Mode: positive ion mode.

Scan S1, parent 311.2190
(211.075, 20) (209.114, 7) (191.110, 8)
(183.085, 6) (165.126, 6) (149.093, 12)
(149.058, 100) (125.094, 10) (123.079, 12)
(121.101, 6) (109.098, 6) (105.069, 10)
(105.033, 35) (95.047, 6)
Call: Tentative composition C18H31O4+. A better scan would help confirm this. tR 263 s.
Assigned peaks: m/z 105.033 C7H5O+ | m/z 105.069 C8H9+ | m/z 121.101 C9H13+ | m/z 149.058 C9H9O2+ | m/z 165.126 C11H17O+

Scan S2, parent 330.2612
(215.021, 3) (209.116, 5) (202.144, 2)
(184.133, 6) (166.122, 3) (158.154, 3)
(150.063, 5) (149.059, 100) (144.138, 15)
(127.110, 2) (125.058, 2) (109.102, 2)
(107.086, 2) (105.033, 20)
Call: Tentative composition C18H36NO4+. A better scan would help confirm this. tR 268 s.
Assigned peaks: m/z 105.033 C7H5O+ | m/z 144.138 C8H18NO+ | m/z 149.059 C9H9O2+ | m/z 184.133 C10H18NO2+

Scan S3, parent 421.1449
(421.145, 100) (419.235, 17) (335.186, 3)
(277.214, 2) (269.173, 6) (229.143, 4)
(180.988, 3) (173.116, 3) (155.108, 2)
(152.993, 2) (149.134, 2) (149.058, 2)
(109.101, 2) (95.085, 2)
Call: Tentative composition C19H26NaO9+. A better scan would help confirm this. tR 269 s.

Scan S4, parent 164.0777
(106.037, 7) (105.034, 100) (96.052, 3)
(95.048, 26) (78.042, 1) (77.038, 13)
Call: Ion formula C10H11O2+; adduct and structure open. What was isolated is the M+1 isotope of that ion. tR 271 s.

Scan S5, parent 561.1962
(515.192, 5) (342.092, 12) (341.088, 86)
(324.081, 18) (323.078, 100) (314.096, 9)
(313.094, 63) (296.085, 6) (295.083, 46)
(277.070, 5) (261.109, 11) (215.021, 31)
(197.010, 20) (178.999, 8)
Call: Candidate ion formulas, none certain: C23H33N2O14+ 0.16; C26H34NaO12+ 0.16. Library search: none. tR 277 s.

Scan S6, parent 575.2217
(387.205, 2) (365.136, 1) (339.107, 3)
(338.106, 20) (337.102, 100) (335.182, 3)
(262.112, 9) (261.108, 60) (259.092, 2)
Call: Tentative composition C31H36NaO9+. tR 279 s.
Assigned peaks: m/z 261.108 C13H18NaO4+ | m/z 337.102 C18H18NaO5+

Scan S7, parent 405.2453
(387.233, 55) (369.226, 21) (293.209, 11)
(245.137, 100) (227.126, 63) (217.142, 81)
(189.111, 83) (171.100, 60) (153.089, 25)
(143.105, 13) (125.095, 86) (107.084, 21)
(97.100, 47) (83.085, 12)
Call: Tentative composition C20H37O8+. tR 281 s.
Assigned peaks: m/z 83.085 C6H11+ | m/z 97.100 C7H13+ | m/z 125.095 C8H13O+ | m/z 189.111 C9H17O4+ | m/z 217.142 C11H21O4+ | m/z 227.126 C12H19O4+ | m/z 245.137 C12H21O5+ | m/z 293.209 C18H29O3+ | m/z 369.226 C20H33O6+ (2 H2O lost)

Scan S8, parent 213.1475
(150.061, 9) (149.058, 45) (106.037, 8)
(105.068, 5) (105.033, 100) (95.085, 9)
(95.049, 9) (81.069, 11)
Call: Ion formula C12H21O3+; adduct and structure open. A better scan would help confirm this. tR 283 s.
Assigned peaks: m/z 81.069 C6H9+ | m/z 95.049 C6H7O+ | m/z 95.085 C7H11+ | m/z 105.033 C7H5O+

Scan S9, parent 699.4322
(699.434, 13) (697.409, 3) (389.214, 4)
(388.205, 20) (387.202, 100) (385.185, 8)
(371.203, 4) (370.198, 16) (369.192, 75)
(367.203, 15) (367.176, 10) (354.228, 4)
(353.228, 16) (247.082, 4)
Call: Candidate ion formulas, none certain: C37H63O12+ 0.18. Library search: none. tR 285 s.

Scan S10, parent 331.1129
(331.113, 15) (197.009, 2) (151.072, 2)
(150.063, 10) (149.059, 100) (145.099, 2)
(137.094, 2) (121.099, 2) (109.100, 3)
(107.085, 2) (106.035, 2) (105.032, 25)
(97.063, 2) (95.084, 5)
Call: Likely formula C16H20O6 ([M+Na]+, ion C16H20NaO6+). tR 285 s.
Chance of each structure for C16H20O6 [M+Na]+: 2-[2-(2-prop-2-enoyloxyethoxy)ethoxy]ethyl benzoate, C=CC(=O)OCCOCCOCCOC(=O)c1ccccc1: 0.09 | CCOC(=O)CC1(C2(c3ccccc3)OCCO2)OCCO1: 0.08 | something else: 0.83

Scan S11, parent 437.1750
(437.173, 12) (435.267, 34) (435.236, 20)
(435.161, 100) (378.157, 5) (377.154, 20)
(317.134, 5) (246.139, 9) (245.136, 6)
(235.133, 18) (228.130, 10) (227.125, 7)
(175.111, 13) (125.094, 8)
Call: Likely formula C20H30O9 ([M+Na]+, ion C20H30NaO9+). tR 288 s.

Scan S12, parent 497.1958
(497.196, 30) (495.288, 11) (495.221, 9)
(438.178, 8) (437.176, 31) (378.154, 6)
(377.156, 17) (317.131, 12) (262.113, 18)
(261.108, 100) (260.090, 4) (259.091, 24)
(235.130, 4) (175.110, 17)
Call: Losses from the precursor: C2H4O2 to 437.176, C6H12O6 to 317.131. No confident formula. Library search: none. tR 291 s.

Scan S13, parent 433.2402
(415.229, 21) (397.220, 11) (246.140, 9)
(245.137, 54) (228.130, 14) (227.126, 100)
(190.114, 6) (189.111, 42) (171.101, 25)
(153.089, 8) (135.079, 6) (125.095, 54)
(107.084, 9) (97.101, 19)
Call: Tentative composition C21H37O9+. tR 292 s.
Assigned peaks: m/z 97.101 C7H13+ | m/z 107.084 C8H11+ | m/z 125.095 C8H13O+ | m/z 135.079 C9H11O+ | m/z 171.101 C9H15O3+ | m/z 189.111 C9H17O4+ | m/z 227.126 C12H19O4+ | m/z 245.137 C12H21O5+ | m/z 397.220 C21H33O7+ (2 H2O lost) | m/z 415.229 C21H35O8+ (H2O lost)

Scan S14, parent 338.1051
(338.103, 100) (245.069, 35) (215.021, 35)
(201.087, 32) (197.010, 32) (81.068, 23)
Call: Tentative composition C18H18NaO5+. What was isolated is the M+1 isotope of that ion. tR 294 s.

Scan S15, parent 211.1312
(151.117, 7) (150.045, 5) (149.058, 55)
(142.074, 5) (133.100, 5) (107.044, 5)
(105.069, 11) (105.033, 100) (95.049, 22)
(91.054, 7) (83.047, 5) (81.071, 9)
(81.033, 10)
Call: Likely formula C12H18O3 ([M+H]+, ion C12H19O3+). A better scan would help confirm this. tR 298 s.
Assigned peaks: m/z 81.033 C5H5O+ | m/z 81.071 C6H9+ | m/z 83.047 C5H7O+ | m/z 91.054 C7H7+ | m/z 95.049 C6H7O+ | m/z 105.033 C7H5O+ | m/z 105.069 C8H9+ | m/z 133.100 C10H13+ (C2H6O3 lost) | m/z 149.058 C9H9O2+ (C3H10O lost)

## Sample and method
Organism: Homo sapiens
MS platform: maXis
Preparation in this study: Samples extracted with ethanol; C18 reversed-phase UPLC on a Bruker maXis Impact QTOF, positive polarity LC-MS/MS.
Method: C18 RP-UPLC maXis Impact positive mode
Material: skin swab
Clinical group: healthy late preterm infant
Repository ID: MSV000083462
